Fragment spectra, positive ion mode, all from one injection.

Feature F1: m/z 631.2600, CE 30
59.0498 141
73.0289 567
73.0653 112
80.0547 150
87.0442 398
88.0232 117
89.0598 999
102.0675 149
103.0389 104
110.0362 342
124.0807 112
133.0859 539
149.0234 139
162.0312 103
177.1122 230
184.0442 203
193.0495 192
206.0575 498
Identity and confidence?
Tentative formulas, best first: C29H43O15+ (84% of fragment height). Top candidate: [M+H]+ of C29H42O15. Under C29H43O15+: fragments: 193.0495 C10H9O4+, 177.1122 C8H17O4+, 149.0234 C8H5O3+, 103.0389 C4H7O3+, 89.0598 C4H9O2+, 87.0442 C4H7O2+, 73.0653 C4H9O+, 73.0289 C3H5O2+, 59.0498 C3H7O+. Retention 12.0 min.

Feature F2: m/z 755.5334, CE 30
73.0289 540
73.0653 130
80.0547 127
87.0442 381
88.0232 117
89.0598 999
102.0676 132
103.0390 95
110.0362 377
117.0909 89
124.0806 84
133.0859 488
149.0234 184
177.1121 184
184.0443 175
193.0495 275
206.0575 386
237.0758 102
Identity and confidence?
By mass alone: 117.0909 C6H13O2+, 103.0390 C4H7O3+, 89.0598 C4H9O2+, 87.0442 C4H7O2+, 73.0653 C4H9O+, 73.0289 C3H5O2+. Retention 12.0 min.

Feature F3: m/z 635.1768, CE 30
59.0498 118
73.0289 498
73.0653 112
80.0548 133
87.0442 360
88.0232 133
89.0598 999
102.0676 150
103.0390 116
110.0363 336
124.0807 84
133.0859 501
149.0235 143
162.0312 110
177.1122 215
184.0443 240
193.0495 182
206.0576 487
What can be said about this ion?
Tentative formulas, best first: C33H31O13+ (84% of fragment height). Top candidate: [M+H]+ of C33H30O13. Under C33H31O13+: peaks explained: 193.0495 C10H9O4+, 177.1122 C8H17O4+, 149.0235 C8H5O3+, 103.0390 C4H7O3+, 89.0598 C4H9O2+, 87.0442 C4H7O2+, 73.0653 C4H9O+, 73.0289 C3H5O2+, 59.0498 C3H7O+. The spectrum may be mixed. Retention 12.0 min.

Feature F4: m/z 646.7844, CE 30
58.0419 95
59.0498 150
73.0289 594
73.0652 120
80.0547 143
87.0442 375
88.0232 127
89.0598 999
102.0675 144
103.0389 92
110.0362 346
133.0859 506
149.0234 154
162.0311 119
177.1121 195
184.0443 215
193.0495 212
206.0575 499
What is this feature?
By mass alone: 103.0389 C4H7O3+, 89.0598 C4H9O2+, 87.0442 C4H7O2+, 73.0652 C4H9O+, 73.0289 C3H5O2+, 59.0498 C3H7O+. Retention 12.0 min.

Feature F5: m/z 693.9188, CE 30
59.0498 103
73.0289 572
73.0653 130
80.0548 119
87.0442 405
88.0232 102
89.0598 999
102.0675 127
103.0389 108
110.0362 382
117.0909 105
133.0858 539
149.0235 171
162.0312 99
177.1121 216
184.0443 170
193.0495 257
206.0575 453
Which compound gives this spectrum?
By mass alone: 117.0909 C6H13O2+, 103.0389 C4H7O3+, 89.0598 C4H9O2+, 87.0442 C4H7O2+, 73.0653 C4H9O+, 73.0289 C3H5O2+, 59.0498 C3H7O+. Retention 12.0 min.

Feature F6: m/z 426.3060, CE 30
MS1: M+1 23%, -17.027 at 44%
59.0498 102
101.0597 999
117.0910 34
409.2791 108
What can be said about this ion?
Likely formula C20H40O8 ([M+NH4]+, ion C20H44NO8+). Estimated probability 0.75. Retention 12.0 min.
Possible structures for C20H40O8 [M+NH4]+ (probability): 6% CC(=O)OCC(C)OCC(C)OCC(C)OCC(C)OCC(C)OCC(C)O (in silico); 4% CC(=O)OC(C)COC(C)COC(C)COC(C)COC(C)COC(C)CO (in silico); 90% something else
Peak formulas, by exact mass: 59.0498: C3H7O+; 101.0597: C5H9O2+; 409.2791: C20H41O8+ (NH3 lost)

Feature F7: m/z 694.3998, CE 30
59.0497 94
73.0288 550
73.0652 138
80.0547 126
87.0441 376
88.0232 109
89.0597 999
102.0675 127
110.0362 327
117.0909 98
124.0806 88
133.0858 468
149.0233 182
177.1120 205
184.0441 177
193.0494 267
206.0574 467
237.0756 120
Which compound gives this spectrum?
Tentative composition C33H60NO14+. Estimated probability 0.53. The spectrum may be mixed. Retention 12.0 min.
Peak formulas, by exact mass: 59.0497: C3H7O+; 73.0288: C3H5O2+; 73.0652: C4H9O+; 87.0441: C4H7O2+; 89.0597: C4H9O2+; 110.0362: C6H6O2+•; 117.0909: C6H13O2+; 149.0233: C8H5O3+; 177.1120: C8H17O4+; 193.0494: C10H9O4+; 206.0574: C11H10O4+•; 237.0756: C12H13O5+

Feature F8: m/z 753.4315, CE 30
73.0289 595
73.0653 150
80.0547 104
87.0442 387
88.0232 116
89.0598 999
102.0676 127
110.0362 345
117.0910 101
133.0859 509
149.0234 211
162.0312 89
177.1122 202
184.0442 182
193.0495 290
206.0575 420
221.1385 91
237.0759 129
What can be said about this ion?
By mass alone: 117.0910 C6H13O2+, 89.0598 C4H9O2+, 87.0442 C4H7O2+, 73.0653 C4H9O+, 73.0289 C3H5O2+. The spectrum may be mixed. Retention 12.1 min.

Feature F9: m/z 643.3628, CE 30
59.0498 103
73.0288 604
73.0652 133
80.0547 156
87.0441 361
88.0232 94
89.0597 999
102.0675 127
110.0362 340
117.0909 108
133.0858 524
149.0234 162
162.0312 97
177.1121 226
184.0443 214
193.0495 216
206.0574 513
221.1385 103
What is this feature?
By mass alone: 117.0909 C6H13O2+, 89.0597 C4H9O2+, 87.0441 C4H7O2+, 73.0652 C4H9O+, 73.0288 C3H5O2+, 59.0498 C3H7O+. The spectrum may be mixed. Retention 12.1 min.

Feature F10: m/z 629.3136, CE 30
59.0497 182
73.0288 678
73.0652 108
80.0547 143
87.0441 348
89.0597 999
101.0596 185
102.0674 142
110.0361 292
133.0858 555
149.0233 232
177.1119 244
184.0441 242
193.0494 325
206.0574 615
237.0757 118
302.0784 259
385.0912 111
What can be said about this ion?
By mass alone: 101.0596 C5H9O2+, 89.0597 C4H9O2+, 87.0441 C4H7O2+, 73.0652 C4H9O+, 73.0288 C3H5O2+, 59.0497 C3H7O+. The spectrum may be mixed. Retention 12.2 min.

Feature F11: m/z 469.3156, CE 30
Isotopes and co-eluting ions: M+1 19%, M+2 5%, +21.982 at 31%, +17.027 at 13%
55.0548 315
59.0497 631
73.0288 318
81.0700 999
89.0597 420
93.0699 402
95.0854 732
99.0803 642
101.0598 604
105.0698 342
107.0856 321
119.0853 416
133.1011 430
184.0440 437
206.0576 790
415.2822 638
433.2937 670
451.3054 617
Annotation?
Neutral losses: H2O to 451.3054, 2 H2O to 433.2937. By mass alone: 119.0853 C9H11+, 107.0856 C8H11+, 105.0698 C8H9+, 101.0598 C5H9O2+, 99.0803 C6H11O+, 95.0854 C7H11+, 93.0699 C7H9+, 89.0597 C4H9O2+, 81.0700 C6H9+, 73.0288 C3H5O2+, 59.0497 C3H7O+, 55.0548 C4H7+. Retention 12.2 min.

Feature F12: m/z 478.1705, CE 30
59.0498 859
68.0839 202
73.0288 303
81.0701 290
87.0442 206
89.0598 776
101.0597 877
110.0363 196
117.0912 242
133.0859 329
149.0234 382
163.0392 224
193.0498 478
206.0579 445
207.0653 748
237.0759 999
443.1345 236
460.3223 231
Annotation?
Tentative composition C23H28NO10+. Estimated probability 0.79. The spectrum may be mixed. Retention 12.2 min.
Peak formulas, by exact mass: 59.0498: C3H7O+; 73.0288: C3H5O2+; 81.0701: C6H9+; 87.0442: C4H7O2+; 89.0598: C4H9O2+; 101.0597: C5H9O2+; 110.0363: C6H6O2+•; 117.0912: C6H13O2+; 149.0234: C8H5O3+; 163.0392: C9H7O3+; 193.0498: C10H9O4+; 206.0579: C11H10O4+•; 207.0653: C11H11O4+; 237.0759: C12H13O5+; 443.1345: C23H23O9+ (H2O + NH3 lost)

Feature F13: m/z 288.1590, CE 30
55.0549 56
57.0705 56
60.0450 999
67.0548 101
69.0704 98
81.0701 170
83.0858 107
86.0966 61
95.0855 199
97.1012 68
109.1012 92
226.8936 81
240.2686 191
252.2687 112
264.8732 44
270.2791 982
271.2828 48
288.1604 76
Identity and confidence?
Tentative composition C17H22NO3+. Estimated probability 0.78. The spectrum may be mixed. Retention 12.6 min.
Peak formulas, by exact mass: 55.0549: C4H7+; 57.0705: C4H9+; 60.0450: C2H6NO+; 67.0548: C5H7+; 69.0704: C5H9+; 81.0701: C6H9+; 83.0858: C6H11+; 86.0966: C5H12N+; 95.0855: C7H11+; 97.1012: C7H13+; 109.1012: C8H13+; 288.1604: C17H22NO3+ (precursor)

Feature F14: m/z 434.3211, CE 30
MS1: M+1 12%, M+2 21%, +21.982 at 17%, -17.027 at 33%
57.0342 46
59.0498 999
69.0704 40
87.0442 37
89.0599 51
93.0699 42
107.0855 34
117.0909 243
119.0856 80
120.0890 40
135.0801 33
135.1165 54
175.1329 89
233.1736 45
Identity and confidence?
By mass alone: 135.1165 C10H15+, 119.0856 C9H11+, 117.0909 C6H13O2+, 89.0599 C4H9O2+, 59.0498 C3H7O+. Retention 12.9 min.

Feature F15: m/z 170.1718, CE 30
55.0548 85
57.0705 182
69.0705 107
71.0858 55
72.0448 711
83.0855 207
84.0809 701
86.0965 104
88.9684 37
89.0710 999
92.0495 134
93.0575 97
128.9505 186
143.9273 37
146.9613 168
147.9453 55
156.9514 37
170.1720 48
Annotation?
Unassigned. The spectrum may be mixed. Retention 13.0 min.

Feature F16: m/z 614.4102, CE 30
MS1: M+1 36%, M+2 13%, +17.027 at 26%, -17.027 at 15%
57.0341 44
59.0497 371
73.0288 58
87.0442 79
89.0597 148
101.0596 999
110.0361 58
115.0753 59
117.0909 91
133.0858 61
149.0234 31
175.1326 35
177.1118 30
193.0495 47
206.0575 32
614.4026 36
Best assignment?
By mass alone: 117.0909 C6H13O2+, 115.0753 C6H11O2+, 101.0596 C5H9O2+, 89.0597 C4H9O2+, 87.0442 C4H7O2+, 73.0288 C3H5O2+, 59.0497 C3H7O+. Tentative formulas, best first: C29H60NO12+ (92% of fragment height). Retention 13.1 min.

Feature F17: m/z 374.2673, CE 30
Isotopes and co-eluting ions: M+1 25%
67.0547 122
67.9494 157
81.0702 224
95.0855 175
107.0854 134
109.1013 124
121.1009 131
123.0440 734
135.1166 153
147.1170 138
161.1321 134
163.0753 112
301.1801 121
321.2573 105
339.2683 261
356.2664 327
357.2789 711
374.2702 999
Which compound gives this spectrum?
By mass alone: 161.1321 C12H17+, 147.1170 C11H15+, 135.1166 C10H15+, 123.0440 C7H7O2+, 121.1009 C9H13+, 109.1013 C8H13+, 107.0854 C8H11+, 95.0855 C7H11+, 81.0702 C6H9+, 67.0547 C5H7+. Retention 13.2 min.

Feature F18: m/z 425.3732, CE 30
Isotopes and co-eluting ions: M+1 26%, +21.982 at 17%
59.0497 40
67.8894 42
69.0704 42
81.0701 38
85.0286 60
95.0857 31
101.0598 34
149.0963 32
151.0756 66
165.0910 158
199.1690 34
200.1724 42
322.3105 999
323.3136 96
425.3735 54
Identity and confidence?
[M+H]+ of C25H48N2O3; a weak lead is CCCCCCCCC=CCCCCCCCC(=O)NCCC[N+](C)(C)CC(=O)[O-] or something close to it. Likely class: Carboxylic acids and derivatives. Estimated probability 0.58. Retention 13.3 min.
Possible structures for C25H48N2O3 [M+H]+ (probability): 58% CCCCCCCCC=CCCCCCCCC(=O)NCCC[N+](C)(C)CC(=O)[O-]; 42% something else
Peak formulas, by exact mass: 69.0704: C5H9+; 85.0286: C4H5O2+; 151.0756: C9H11O2+; 165.0910: C10H13O2+; 322.3105: C21H40NO+; 425.3735: C25H49N2O3+ (precursor)

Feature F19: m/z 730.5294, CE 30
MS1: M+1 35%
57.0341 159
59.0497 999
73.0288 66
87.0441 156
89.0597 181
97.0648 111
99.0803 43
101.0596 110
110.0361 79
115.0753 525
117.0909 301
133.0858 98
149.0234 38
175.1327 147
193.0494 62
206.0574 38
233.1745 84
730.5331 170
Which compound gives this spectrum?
Likely formula C36H72O13 ([M+NH4]+, ion C36H76NO13+). Estimated probability 0.78. Retention 13.4 min.
Possible structures for C36H72O13 [M+NH4]+ (probability): 11% CC(O)COC(C)COC(C)COC(C)COC(C)COC(C)COC(C)COC(C)COC(C)COC(C)COC(C)COCC1CO1 (in silico); 3% CC(CO)OCC(C)OCC(C)OCC(C)OCC(C)OCC(C)OCC(C)OCC(C)OCC(C)OCC(C)OCC(C)OCC1CO1 (in silico); 86% something else
Peak formulas, by exact mass: 57.0341: C3H5O+; 59.0497: C3H7O+; 73.0288: C3H5O2+; 87.0441: C4H7O2+; 89.0597: C4H9O2+; 97.0648: C6H9O+; 99.0803: C6H11O+; 101.0596: C5H9O2+; 115.0753: C6H11O2+; 117.0909: C6H13O2+; 175.1327: C9H19O3+; 193.0494: C10H9O4+; 233.1745: C12H25O4+; 730.5331: C36H76NO13+ (precursor)

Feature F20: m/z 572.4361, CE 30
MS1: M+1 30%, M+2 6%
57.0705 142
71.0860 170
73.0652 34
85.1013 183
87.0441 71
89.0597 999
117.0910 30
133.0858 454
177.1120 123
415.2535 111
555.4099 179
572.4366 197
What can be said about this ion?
[M+NH4]+ of C28H58O10; a weak lead is CCCCCCCCCCOCCOCCOCCOCCOCCOCCOCCOCCOCCO or something close to it. Likely class: Organooxygen compounds. Estimated probability 0.53. Retention 13.5 min.
Possible structures for C28H58O10 [M+NH4]+ (probability): 53% CCCCCCCCCCOCCOCCOCCOCCOCCOCCOCCOCCOCCO; 4% CC(C)CCCCCCCOCCOCCOCCOCCOCCOCCOCCOCCOCCO; 43% something else
Peak formulas, by exact mass: 57.0705: C4H9+; 71.0860: C5H11+; 85.1013: C6H13+; 87.0441: C4H7O2+; 89.0597: C4H9O2+; 177.1120: C8H17O4+; 415.2535: C18H39O10+; 555.4099: C28H59O10+ (NH3 lost); 572.4366: C28H62NO10+ (precursor)

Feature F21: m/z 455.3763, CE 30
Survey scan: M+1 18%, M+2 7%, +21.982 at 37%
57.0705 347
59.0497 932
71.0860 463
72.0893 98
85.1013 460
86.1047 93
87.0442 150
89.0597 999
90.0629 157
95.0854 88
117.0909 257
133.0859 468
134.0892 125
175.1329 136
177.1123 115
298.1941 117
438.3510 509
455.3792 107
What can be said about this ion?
Likely formula C23H48O7 ([M+NH4]+, ion C23H52NO7+). What was isolated is the M+1 isotope of that ion. Estimated probability 0.90. Retention 13.8 min.

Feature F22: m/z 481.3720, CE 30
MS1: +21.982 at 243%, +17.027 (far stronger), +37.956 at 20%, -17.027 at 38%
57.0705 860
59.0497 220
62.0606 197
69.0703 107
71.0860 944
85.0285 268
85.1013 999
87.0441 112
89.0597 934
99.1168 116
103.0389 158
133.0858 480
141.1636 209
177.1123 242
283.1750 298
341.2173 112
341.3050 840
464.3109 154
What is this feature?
Likely formula C25H52O8 ([M+H]+, ion C25H53O8+). Likely class: Organooxygen compounds. Estimated probability 0.88. Retention 14.0 min.
Possible structures for C25H52O8 [M+H]+ (probability): 30% CCCCCCCCCCCOCCOCCOCCOCCOCCOCCOCCO; 70% something else
Peak formulas, by exact mass: 57.0705: C4H9+; 59.0497: C3H7O+; 69.0703: C5H9+; 71.0860: C5H11+; 85.0285: C4H5O2+; 85.1013: C6H13+; 87.0441: C4H7O2+; 89.0597: C4H9O2+; 99.1168: C7H15+; 103.0389: C4H7O3+; 141.1636: C10H21+; 177.1123: C8H17O4+; 283.1750: C12H27O7+; 341.2173: C15H33O8+

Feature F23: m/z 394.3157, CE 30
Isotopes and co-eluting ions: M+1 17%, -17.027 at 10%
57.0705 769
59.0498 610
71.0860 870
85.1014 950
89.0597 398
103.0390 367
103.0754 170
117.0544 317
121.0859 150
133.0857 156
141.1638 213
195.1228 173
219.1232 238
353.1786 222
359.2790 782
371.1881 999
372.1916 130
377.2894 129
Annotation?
Ion formula C20H44NO6+; adduct and structure open. Possibly formed in the source. Estimated probability 0.95. Retention 14.1 min.
Peak formulas, by exact mass: 57.0705: C4H9+; 59.0498: C3H7O+; 71.0860: C5H11+; 85.1014: C6H13+; 89.0597: C4H9O2+; 103.0390: C4H7O3+; 103.0754: C5H11O2+; 117.0544: C5H9O3+; 121.0859: C5H13O3+; 141.1638: C10H21+; 195.1228: C8H19O5+; 359.2790: C20H39O5+ (H2O + NH3 lost); 377.2894: C20H41O6+ (NH3 lost)

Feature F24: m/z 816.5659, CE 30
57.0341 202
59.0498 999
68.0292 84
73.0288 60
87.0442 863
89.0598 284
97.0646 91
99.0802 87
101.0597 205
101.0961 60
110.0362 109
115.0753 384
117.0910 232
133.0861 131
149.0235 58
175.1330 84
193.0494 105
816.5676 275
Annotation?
Tentative composition C40H82NO15+. The call may need more than this one scan. Estimated probability 0.63. Retention 14.2 min.
Possible structures for C40H78O15 [M+NH4]+ (probability): 23% CCCCCCCC(=O)OCCOCCOCCOCCOCCOCCOCCOCCOCCOCCOCCOCCOC(=O)CCCCCCC; 6% CCCCCCCCCC(=O)OCCOCCOCCOCCOCCOCCOCCOCCOCCOCCOCCOCCOC(=O)CCCCC; 6% CCCCC(CC)C(=O)OCCOCCOCCOCCOCCOCCOCCOCCOCCOCCOCCOCCOC(=O)C(CC)CCCC; 5% CCCCCCCC(=O)OCCOCCOCCOCCOCCOCCOCCOCCOCCOCCOCCOCCOC(=O)C(CC)CCCC; 60% something else
Peak formulas, by exact mass: 57.0341: C3H5O+; 59.0498: C3H7O+; 73.0288: C3H5O2+; 87.0442: C4H7O2+; 89.0598: C4H9O2+; 97.0646: C6H9O+; 99.0802: C6H11O+; 101.0597: C5H9O2+; 101.0961: C6H13O+; 110.0362: C6H6O2+•; 115.0753: C6H11O2+; 117.0910: C6H13O2+; 149.0235: C8H5O3+; 175.1330: C9H19O3+; 193.0494: C10H9O4+; 816.5676: C40H82NO15+ (precursor)

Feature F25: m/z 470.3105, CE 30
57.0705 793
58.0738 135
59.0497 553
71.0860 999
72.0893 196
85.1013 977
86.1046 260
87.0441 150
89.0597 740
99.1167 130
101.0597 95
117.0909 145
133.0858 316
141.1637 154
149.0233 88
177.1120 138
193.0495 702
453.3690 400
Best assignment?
Tentative formulas, best first: C25H44NO7+ (80% of fragment height). Under C25H44NO7+: peaks explained: 193.0495 C10H9O4+, 149.0233 C8H5O3+, 141.1637 C10H21+, 117.0909 C6H13O2+, 101.0597 C5H9O2+, 99.1167 C7H15+, 87.0441 C4H7O2+, 85.1013 C6H13+, 71.0860 C5H11+, 59.0497 C3H7O+, 57.0705 C4H9+. The spectrum may be mixed. Retention 14.4 min.

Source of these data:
Instrument: Thermo Scientific Q Exactive Plus
